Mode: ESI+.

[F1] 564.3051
- 60-100%: 505.2314 [C25H39NaO7P+]
- 25-60%: 104.1018
- 5-25%: 146.9776, 184.0699, 381.2395, 506.2369, 507.2364, 564.3011 [C28H48NNaO7P+ precursor]
- 0-5%: 359.2554, 461.2114
Interpretation: Probably LPC 20:5, C28H48NO7P, as [M+Na]+. (p = 0.80). RT = 336 s

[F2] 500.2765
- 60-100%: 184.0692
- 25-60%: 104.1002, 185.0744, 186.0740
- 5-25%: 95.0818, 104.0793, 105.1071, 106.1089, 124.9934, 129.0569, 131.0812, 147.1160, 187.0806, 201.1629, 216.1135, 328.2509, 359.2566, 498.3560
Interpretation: Ion formula C25H43NO7P+; adduct and structure open. This scan alone may not settle the call. RT = 333 s

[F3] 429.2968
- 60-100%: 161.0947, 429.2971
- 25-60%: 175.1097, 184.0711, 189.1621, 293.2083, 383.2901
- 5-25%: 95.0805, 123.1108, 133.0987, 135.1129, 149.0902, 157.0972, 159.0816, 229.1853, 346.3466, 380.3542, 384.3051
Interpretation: Neutral losses: CH2O2 to 383.2901. Formula candidates: C25H42NaO4+ (score 0.15, explains 67%). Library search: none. RT = 377 s

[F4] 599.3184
- 60-100%: 339.2868 [C21H39O3+]
- 5-25%: 98.9796, 144.0616, 155.0073, 173.0179, 184.0728, 261.0347, 265.2481, 340.2888
Interpretation: Ion C27H52O12P+, likely [M+H]+ of C27H51O12P; structure open. This scan alone may not settle the call. (p = 0.92). RT = 376 s

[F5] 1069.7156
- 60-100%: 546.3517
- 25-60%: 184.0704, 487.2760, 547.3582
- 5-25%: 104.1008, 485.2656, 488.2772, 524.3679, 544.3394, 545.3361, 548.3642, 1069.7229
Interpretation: Ion formula C52H108N2NaO14P2+; adduct and structure open. Some main peaks are unassigned, so the spectrum may be mixed. RT = 380 s

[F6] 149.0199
- 60-100%: 121.0244 [C5H6NaO2+], 149.0199 [C6H6NaO3+ precursor]
- 5-25%: 109.0201, 112.0399
Interpretation: Ion formula probably C6H6NaO3+. May be an in-source fragment. (p = 0.76). RT = 294 s

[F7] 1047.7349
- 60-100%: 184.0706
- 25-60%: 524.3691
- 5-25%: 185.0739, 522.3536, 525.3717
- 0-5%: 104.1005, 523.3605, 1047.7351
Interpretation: Ion formula C52H109N2O14P2+; adduct and structure open. This ion alone may not settle the call. RT = 379 s

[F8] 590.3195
- 60-100%: 146.9770
- 25-60%: 385.2698, 407.2515, 531.2449 [C27H41NaO7P+]
- 5-25%: 184.0682, 386.2765 [C19H42NNaO3P+], 408.2523, 532.2470, 590.3123
- 0-5%: 105.0677, 119.0811, 131.0822, 164.9911 [C2H7NaO5P+]
Interpretation: Ion formula C30H50NNaO7P+; adduct and structure open. Class: Glycerophospholipids. (p = 0.94). RT = 344 s

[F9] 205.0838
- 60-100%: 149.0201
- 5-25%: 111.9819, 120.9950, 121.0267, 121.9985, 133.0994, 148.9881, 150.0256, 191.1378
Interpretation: Ion formula C12H13O3+; adduct and structure open. This scan alone may not settle the call. Some main peaks are unassigned, so the spectrum may be mixed. RT = 382 s

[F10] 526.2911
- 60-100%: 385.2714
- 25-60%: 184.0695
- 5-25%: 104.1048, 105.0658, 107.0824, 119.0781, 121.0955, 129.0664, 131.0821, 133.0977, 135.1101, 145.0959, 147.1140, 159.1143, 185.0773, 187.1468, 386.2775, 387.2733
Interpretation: Ion formula C27H45NO7P+; adduct and structure open. RT = 343 s

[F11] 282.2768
- 60-100%: 282.2757 [C18H36NO+ precursor]
- 25-60%: 252.2657 [C17H34N+], 264.2668 [C18H34N+]
- 5-25%: 253.2678, 265.2702
- 0-5%: 95.0784, 107.0830, 109.0849, 121.0920, 135.1111, 184.2057 [C12H26N+], 262.2561, 266.2694, 268.9762
Interpretation: Ion C18H36NO+, likely [M+H]+ of C18H35NO; structure open. This scan alone may not settle the call. (p = 0.80). RT = 321 s

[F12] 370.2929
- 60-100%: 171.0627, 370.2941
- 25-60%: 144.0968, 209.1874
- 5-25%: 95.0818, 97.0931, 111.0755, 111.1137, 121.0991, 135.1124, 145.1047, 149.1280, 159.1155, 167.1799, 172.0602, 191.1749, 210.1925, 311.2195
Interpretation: Ion formula probably C21H40NO4+. Some main peaks are unassigned, so the spectrum may be mixed. RT = 308 s

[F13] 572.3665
- 60-100%: 513.2941 [C25H47NaO7P+]
- 25-60%: 104.1015, 514.2964
- 5-25%: 146.9773, 184.0723, 367.3181, 572.3657 [C28H56NNaO7P+ precursor]
- 0-5%: 515.3026
Interpretation: Ion C28H56NNaO7P+, likely [M+Na]+ of C28H56NO7P; structure open. Class: Glycerophospholipids. This scan alone may not settle the call. (p = 0.75). RT = 390 s

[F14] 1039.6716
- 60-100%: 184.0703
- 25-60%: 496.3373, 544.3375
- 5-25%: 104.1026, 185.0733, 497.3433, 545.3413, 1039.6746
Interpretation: Probably LPC 18:2, C26H50NO7P, as [2M+H]+. This ion alone may not settle the call. (p = 0.78). RT = 350 s

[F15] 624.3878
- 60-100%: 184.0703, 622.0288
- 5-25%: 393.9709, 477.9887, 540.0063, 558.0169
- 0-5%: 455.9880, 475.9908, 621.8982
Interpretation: Ion formula probably C30H59NO10P+. Some main peaks are unassigned, so the spectrum may be mixed. RT = 393 s

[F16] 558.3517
- 60-100%: 499.2776 [C24H45NaO7P+]
- 25-60%: 104.1016, 146.9779, 500.2848
- 5-25%: 105.1060, 176.9862, 184.0706, 353.3019, 499.1731, 501.2915 [C24H47NaO7P+]
- 0-5%: 501.2394
Interpretation: A weak lead: LPC 19:1, C27H54NO7P, [M+Na]+. (p = 0.60). RT = 378 s

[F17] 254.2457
- 60-100%: 224.2360 [C15H30N+], 254.2448 [C16H32NO+ precursor]
- 25-60%: 236.2355 [C16H30N+]
- 5-25%: 95.0798, 107.0839 [C8H11+], 151.0752, 182.1891 [C12H24N+], 195.1386, 224.1862, 225.2445, 227.1411, 237.2397
- 0-5%: 96.0730, 119.0849 [C9H11+], 131.0818, 193.1204, 234.2234, 235.2210
Interpretation: Ion formula probably C16H32NO+. This scan alone may not settle the call. (p = 0.86). RT = 297 s

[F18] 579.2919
- 60-100%: 301.1391 [C16H22NaO4+]
- 25-60%: 173.0919 [C10H14NaO+]
- 5-25%: 104.0997, 174.0985, 175.1020, 184.0693, 187.1110 [C13H15O+], 188.1160, 199.1076 [C12H16NaO+], 227.1427 [C16H19O+], 245.2263 [C18H29+], 246.2226, 302.1440, 381.3153, 382.3142, 383.3194, 400.3280, 487.2733
Interpretation: Ion formula probably C32H44NaO8+. This scan alone may not settle the call. (p = 0.75). RT = 383 s

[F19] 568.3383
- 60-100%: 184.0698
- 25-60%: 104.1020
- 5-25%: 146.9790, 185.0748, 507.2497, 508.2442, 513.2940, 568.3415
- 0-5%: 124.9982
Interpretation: Ion formula C30H51NO7P+; adduct and structure open. RT = 396 s

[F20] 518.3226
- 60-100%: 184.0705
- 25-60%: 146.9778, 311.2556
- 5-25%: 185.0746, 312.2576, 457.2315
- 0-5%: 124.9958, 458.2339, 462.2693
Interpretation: Ion formula C26H49NO7P+; adduct and structure open. RT = 328 s

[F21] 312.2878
- 60-100%: 294.2769 [C19H36NO+]
- 25-60%: 266.2817 [C18H36N+]
- 5-25%: 262.2498, 264.2662 [C18H34N+], 267.2863, 276.2659 [C19H34N+], 295.2791, 312.2868 [C19H38NO2+ precursor]
Interpretation: Ion C19H38NO2+, likely [M+H]+ of C19H37NO2; structure open. (p = 0.70). RT = 315 s

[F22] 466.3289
- 60-100%: 292.2973 [C20H38N+]
- 25-60%: 184.0728
- 5-25%: 98.9806, 142.0170, 155.0120, 173.0160, 293.3026, 310.3071 [C20H40NO+], 327.2933, 390.2718, 464.3226
- 0-5%: 135.1144, 293.2134, 311.3108, 446.2957
Interpretation: Probably LPE O-18:1, C23H48NO6P, as [M+H]+. (p = 0.86). RT = 370 s

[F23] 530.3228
- 60-100%: 473.2643 [C24H42O7P+]
- 25-60%: 104.1017, 146.9779, 184.0716
- 5-25%: 327.2862 [C20H39O3+], 358.3055, 389.3042 [C25H41O3+], 390.3097 [C21H45NO3P+], 471.2681, 474.2682, 485.2652 [C25H42O7P+]
- 0-5%: 119.0807, 471.2345
Interpretation: Ion formula C27H49NO7P+; adduct and structure open. Class: Glycerophospholipids. This scan alone may not settle the call. (p = 0.97). RT = 368 s

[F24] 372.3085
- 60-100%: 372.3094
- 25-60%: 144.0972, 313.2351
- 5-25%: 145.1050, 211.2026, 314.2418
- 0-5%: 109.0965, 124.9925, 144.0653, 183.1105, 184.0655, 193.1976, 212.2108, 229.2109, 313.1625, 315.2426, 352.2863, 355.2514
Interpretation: Ion formula C21H42NO4+; adduct and structure open. RT = 328 s

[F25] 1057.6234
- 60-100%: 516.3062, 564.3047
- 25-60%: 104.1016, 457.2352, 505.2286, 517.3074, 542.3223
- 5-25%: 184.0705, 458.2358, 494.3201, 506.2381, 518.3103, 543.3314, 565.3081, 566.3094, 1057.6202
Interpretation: Ion formula C52H96N2NaO14P2+; adduct and structure open. This ion alone may not settle the call. RT = 336 s

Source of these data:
Source given for the study: animalia
MS platform: maXis
Preparation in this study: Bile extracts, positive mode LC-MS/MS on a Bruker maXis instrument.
Material: bile
Method: positive mode LC-MS/MS, maXis
Project: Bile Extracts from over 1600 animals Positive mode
Keywords: Bile Acids, Animals, Bile Salts
